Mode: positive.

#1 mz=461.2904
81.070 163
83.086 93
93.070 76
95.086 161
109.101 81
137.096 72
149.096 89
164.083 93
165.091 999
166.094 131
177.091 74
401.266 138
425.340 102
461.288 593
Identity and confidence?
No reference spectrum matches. Tentative formulas, best first: C27H41O6+ (77% of fragment height). Assuming C27H41O6+: peaks explained: 177.091 C11H13O2+, 165.091 C10H13O2+, 149.096 C10H13O+, 137.096 C9H13O+, 109.101 C8H13+, 95.086 C7H11+, 93.070 C7H9+, 83.086 C6H11+, 81.070 C6H9+. Eluted at 737 s.

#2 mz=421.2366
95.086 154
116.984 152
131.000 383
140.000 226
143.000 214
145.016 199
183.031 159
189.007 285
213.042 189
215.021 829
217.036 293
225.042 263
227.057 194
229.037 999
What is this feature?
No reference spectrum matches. No confident formula. By mass alone: 95.086 C7H11+. Eluted at 734 s.

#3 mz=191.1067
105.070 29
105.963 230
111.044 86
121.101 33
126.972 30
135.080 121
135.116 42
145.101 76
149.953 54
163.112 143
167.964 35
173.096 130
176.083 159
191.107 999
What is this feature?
C12H15O2+; most likely C12H14O2 as [M+H]+. No structure assigned. Eluted at 761 s.
Assigned peaks: 105.070: C8H9+; 111.044: C6H7O2+; 135.080: C9H11O+; 145.101: C11H13+; 163.112: C11H15O+; 173.096: C12H13O+; 176.083: C11H12O2+•; 191.107: C12H15O2+ precursor

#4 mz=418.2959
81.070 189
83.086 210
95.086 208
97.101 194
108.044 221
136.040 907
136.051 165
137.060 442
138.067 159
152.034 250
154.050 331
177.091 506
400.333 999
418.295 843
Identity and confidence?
Ion formula probably C25H40NO4+. This scan alone may not settle the call. Eluted at 701 s.
Assigned peaks: 81.070: C6H9+; 83.086: C6H11+; 95.086: C7H11+; 97.101: C7H13+; 108.044: C6H6NO+; 136.040: C7H6NO2+; 136.051: C8H8O2+•; 137.060: C8H9O2+; 138.067: C8H10O2+•; 152.034: C7H6NO3+; 154.050: C7H8NO3+; 177.091: C11H13O2+; 418.295: C25H40NO4+ precursor

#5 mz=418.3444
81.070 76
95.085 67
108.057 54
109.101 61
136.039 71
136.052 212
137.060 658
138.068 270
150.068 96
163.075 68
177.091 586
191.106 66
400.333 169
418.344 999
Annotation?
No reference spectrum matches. Tentative formulas, best first: C23H49NO3P+ (100% of fragment height); C25H44N3O2+ (97% of fragment height). Losses from the precursor: H2O to 400.333. By mass alone: 109.101 C8H13+, 95.085 C7H11+, 81.070 C6H9+. Eluted at 720 s.

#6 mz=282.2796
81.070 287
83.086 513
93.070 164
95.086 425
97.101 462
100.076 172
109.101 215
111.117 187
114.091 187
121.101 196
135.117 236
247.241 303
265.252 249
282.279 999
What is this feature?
Tentatively the lipid FA 18:1 amide (C18H35NO, [M+H]+). Eluted at 782 s.
Assigned peaks: 81.070: C6H9+; 83.086: C6H11+; 93.070: C7H9+; 95.086: C7H11+; 97.101: C7H13+; 100.076: C5H10NO+; 109.101: C8H13+; 111.117: C8H15+; 114.091: C6H12NO+; 247.241: C18H31+; 265.252: C18H33O+; 282.279: C18H36NO+ precursor

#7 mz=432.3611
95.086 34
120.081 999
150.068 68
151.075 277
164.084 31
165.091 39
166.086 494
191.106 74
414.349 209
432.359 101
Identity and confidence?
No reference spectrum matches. Tentative formulas, best first: C25H51ClNO2+ (100% of fragment height). Losses from the precursor: H2O to 414.349. By mass alone: 120.081 C8H10N+. Eluted at 756 s.

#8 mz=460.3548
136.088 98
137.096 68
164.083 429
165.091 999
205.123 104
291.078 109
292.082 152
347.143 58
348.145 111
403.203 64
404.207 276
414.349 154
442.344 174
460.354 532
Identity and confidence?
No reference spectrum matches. Tentative formulas, best first: C25H51NO4P+ (64% of fragment height); C27H46N3O3+ (62% of fragment height). The first would be C25H50NO4P as [M+H]+. Assuming C25H51NO4P+: fragment formulas: 442.344 C25H49NO3P+, 137.096 C9H13O+. Losses from the precursor: H2O to 442.344, CH2O2 to 414.349. Eluted at 746 s.

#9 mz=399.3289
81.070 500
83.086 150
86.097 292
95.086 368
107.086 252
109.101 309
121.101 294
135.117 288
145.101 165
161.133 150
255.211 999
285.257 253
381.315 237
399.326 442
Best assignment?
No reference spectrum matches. No confident formula. By mass alone: 161.133 C12H17+, 145.101 C11H13+, 109.101 C8H13+, 107.086 C8H11+, 95.086 C7H11+, 86.097 C5H12N+, 83.086 C6H11+, 81.070 C6H9+. Eluted at 697 s.

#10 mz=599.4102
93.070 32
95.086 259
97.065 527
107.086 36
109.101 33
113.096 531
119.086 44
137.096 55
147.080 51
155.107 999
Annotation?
Ion formula probably C40H55O4+. Eluted at 745 s.
Assigned peaks: 95.086: C7H11+; 97.065: C6H9O+; 113.096: C7H13O+; 119.086: C9H11+; 137.096: C9H13O+; 147.080: C10H11O+; 155.107: C9H15O2+

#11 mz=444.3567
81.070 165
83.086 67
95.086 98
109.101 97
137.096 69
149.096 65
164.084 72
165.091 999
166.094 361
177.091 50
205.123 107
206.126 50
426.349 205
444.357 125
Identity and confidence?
Ion formula probably C29H47O3+. Class: Prenol lipids. What was isolated is the M+1 isotope of that ion. Eluted at 728 s.

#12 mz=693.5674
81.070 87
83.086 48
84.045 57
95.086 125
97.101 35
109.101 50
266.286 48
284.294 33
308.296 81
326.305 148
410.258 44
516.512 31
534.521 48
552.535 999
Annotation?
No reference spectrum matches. No confident formula. By mass alone: 109.101 C8H13+, 95.086 C7H11+, 84.045 C4H6NO+, 81.070 C6H9+. Eluted at 782 s.

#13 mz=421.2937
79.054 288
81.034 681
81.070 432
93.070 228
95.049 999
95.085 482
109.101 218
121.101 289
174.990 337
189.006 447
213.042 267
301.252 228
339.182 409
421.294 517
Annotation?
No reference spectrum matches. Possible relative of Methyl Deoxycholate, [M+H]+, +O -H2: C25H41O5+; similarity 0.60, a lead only. No confident formula. By mass alone: 109.101 C8H13+, 95.085 C7H11+, 95.049 C6H7O+, 93.070 C7H9+, 81.070 C6H9+, 81.034 C5H5O+, 79.054 C6H7+. Eluted at 708 s.

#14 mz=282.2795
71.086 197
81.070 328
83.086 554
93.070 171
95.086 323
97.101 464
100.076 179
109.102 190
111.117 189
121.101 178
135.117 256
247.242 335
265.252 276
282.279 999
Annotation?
Tentatively the lipid FA 18:1 amide (C18H35NO, [M+H]+). Eluted at 739 s.
Assigned peaks: 71.086: C5H11+; 81.070: C6H9+; 83.086: C6H11+; 93.070: C7H9+; 95.086: C7H11+; 97.101: C7H13+; 100.076: C5H10NO+; 109.102: C8H13+; 111.117: C8H15+; 247.242: C18H31+; 265.252: C18H33O+; 282.279: C18H36NO+ precursor

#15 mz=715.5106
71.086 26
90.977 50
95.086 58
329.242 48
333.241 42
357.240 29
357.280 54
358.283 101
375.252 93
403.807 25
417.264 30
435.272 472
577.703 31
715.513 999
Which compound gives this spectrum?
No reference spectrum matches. No confident formula. By mass alone: 95.086 C7H11+, 71.086 C5H11+. Eluted at 773 s.

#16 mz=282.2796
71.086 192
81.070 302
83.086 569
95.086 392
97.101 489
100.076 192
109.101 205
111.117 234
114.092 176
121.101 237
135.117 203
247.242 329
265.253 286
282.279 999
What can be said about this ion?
Tentatively the lipid FA 18:1 amide (C18H35NO, [M+H]+). Eluted at 768 s.
Assigned peaks: 71.086: C5H11+; 81.070: C6H9+; 83.086: C6H11+; 95.086: C7H11+; 97.101: C7H13+; 100.076: C5H10NO+; 109.101: C8H13+; 111.117: C8H15+; 114.092: C6H12NO+; 247.242: C18H31+; 265.253: C18H33O+; 282.279: C18H36NO+ precursor

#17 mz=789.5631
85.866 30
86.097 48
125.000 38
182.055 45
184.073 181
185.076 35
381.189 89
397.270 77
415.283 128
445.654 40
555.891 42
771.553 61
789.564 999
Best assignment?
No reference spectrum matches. No confident formula. Losses from the precursor: H2O to 771.553. By mass alone: 86.097 C5H12N+. Eluted at 769 s.

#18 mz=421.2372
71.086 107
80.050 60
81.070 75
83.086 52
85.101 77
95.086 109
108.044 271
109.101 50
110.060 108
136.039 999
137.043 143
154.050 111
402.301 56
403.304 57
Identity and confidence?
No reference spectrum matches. Tentative formulas, best first: C19H37N2O6S+ (80% of fragment height). By mass alone: 154.050 C7H8NO3+, 110.060 C6H8NO+, 109.101 C8H13+, 108.044 C6H6NO+, 95.086 C7H11+, 85.101 C6H13+, 83.086 C6H11+, 81.070 C6H9+, 80.050 C5H6N+, 71.086 C5H11+. Eluted at 754 s.

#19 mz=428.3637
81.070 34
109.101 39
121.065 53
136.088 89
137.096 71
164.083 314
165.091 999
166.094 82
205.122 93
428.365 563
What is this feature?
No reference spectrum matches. No confident formula. By mass alone: 137.096 C9H13O+, 121.065 C8H9O+. Eluted at 779 s.

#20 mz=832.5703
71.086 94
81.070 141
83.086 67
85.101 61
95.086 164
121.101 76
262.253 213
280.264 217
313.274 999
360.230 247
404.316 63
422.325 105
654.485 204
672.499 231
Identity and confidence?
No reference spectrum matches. No confident formula. By mass alone: 95.086 C7H11+, 85.101 C6H13+, 83.086 C6H11+, 81.070 C6H9+, 71.086 C5H11+. Eluted at 766 s.

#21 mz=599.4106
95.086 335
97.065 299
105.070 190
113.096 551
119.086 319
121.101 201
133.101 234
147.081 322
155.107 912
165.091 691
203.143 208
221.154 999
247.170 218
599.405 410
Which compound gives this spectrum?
Ion formula probably C40H55O4+. This scan alone may not settle the call. Eluted at 763 s.
Assigned peaks: 95.086: C7H11+; 97.065: C6H9O+; 105.070: C8H9+; 113.096: C7H13O+; 119.086: C9H11+; 133.101: C10H13+; 147.081: C10H11O+; 155.107: C9H15O2+; 165.091: C10H13O2+; 203.143: C14H19O+; 221.154: C14H21O2+; 247.170: C16H23O2+; 599.405: C40H55O4+ precursor

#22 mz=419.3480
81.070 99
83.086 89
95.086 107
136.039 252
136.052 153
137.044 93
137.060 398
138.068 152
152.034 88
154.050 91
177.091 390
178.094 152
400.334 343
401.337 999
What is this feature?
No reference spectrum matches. Tentative formulas, best first: C22H47N2O5+ (86% of fragment height). The first would be C22H46N2O5 as [M+H]+. Assuming C22H47N2O5+: main product ions: 401.337 C22H45N2O4+, 177.091 C11H13O2+, 154.050 C7H8NO3+, 137.060 C8H9O2+, 136.039 C7H6NO2+, 95.086 C7H11+, 83.086 C6H11+, 81.070 C6H9+. Losses from the precursor: H2O to 401.337. Eluted at 703 s.

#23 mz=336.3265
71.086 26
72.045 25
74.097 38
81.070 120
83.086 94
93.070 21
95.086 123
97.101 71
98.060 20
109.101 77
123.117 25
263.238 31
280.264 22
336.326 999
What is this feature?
Tentatively the lipid FA 18:2 amide of isobutylamine (C22H41NO, [M+H]+). Eluted at 762 s.
Assigned peaks: 71.086: C5H11+; 72.045: C3H6NO+; 74.097: C4H12N+; 81.070: C6H9+; 83.086: C6H11+; 93.070: C7H9+; 95.086: C7H11+; 97.101: C7H13+; 98.060: C5H8NO+; 109.101: C8H13+; 123.117: C9H15+; 280.264: C18H34NO+; 336.326: C22H42NO+ precursor

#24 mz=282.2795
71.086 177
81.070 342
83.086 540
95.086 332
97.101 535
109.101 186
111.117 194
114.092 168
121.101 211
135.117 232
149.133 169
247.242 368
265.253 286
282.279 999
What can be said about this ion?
Tentatively the lipid FA 18:1 amide (C18H35NO, [M+H]+). Eluted at 704 s.
Assigned peaks: 71.086: C5H11+; 81.070: C6H9+; 83.086: C6H11+; 95.086: C7H11+; 97.101: C7H13+; 109.101: C8H13+; 111.117: C8H15+; 114.092: C6H12NO+; 149.133: C11H17+; 247.242: C18H31+; 265.253: C18H33O+; 282.279: C18H36NO+ precursor

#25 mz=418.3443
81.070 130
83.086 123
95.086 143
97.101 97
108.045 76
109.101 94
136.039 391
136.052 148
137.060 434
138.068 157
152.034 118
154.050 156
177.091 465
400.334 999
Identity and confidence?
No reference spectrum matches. Tentative formulas, best first: C25H44N3O2+ (87% of fragment height). Losses from the precursor: H2O to 400.334. By mass alone: 154.050 C7H8NO3+, 137.060 C8H9O2+, 109.101 C8H13+, 108.045 C6H6NO+, 97.101 C7H13+, 95.086 C7H11+, 83.086 C6H11+, 81.070 C6H9+. Eluted at 703 s.

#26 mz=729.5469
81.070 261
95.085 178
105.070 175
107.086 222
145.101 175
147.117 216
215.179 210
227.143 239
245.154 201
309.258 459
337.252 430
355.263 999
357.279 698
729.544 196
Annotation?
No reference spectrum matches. Tentative formulas, best first: C48H73O5+ (100% of fragment height). The first would be C48H72O5 as [M+H]+. Assuming C48H73O5+: peaks explained: 357.279 C24H37O2+, 355.263 C24H35O2+, 337.252 C24H33O+, 309.258 C23H33+, 245.154 C16H21O2+, 227.143 C16H19O+, 215.179 C16H23+, 147.117 C11H15+, 145.101 C11H13+, 107.086 C8H11+, 105.070 C8H9+, 95.085 C7H11+, 81.070 C6H9+. Eluted at 776 s.

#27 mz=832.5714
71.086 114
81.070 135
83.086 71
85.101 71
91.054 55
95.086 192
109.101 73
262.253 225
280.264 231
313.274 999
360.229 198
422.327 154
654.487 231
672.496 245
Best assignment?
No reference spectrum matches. No confident formula. By mass alone: 109.101 C8H13+, 95.086 C7H11+, 91.054 C7H7+, 85.101 C6H13+, 83.086 C6H11+, 81.070 C6H9+, 71.086 C5H11+. Eluted at 767 s.

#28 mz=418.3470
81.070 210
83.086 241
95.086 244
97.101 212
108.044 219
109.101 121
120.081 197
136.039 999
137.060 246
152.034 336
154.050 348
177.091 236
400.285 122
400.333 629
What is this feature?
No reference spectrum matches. No confident formula. By mass alone: 154.050 C7H8NO3+, 120.081 C8H10N+, 109.101 C8H13+, 108.044 C6H6NO+, 97.101 C7H13+, 95.086 C7H11+, 83.086 C6H11+, 81.070 C6H9+. Eluted at 705 s.

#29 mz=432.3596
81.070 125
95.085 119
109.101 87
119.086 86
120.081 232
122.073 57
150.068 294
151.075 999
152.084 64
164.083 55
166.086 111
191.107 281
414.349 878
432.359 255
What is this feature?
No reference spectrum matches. Tentative formulas, best first: C26H46N3O2+ (100% of fragment height). The first would be C26H45N3O2 as [M+H]+. Assuming C26H46N3O2+: main product ions: 414.349 C26H44N3O+, 191.107 C12H15O2+, 166.086 C9H12NO2+, 151.075 C9H11O2+, 120.081 C8H10N+, 119.086 C9H11+, 109.101 C8H13+, 95.085 C7H11+, 81.070 C6H9+. Losses from the precursor: H2O to 414.349. Eluted at 754 s.

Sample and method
Listed for the study as a whole: Homo sapiens, Solanum lycopersicum
Acquired on: Q Exactive
Preparation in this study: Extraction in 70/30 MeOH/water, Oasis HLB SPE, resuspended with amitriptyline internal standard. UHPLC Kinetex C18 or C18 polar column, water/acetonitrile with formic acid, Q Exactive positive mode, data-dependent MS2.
Material: mixture of extracts
Group: mixture percent fecal 1_fecal 2_tomato_serum: 50_50_0_0
Extract: 70/30 methanol/water, SPE
Method: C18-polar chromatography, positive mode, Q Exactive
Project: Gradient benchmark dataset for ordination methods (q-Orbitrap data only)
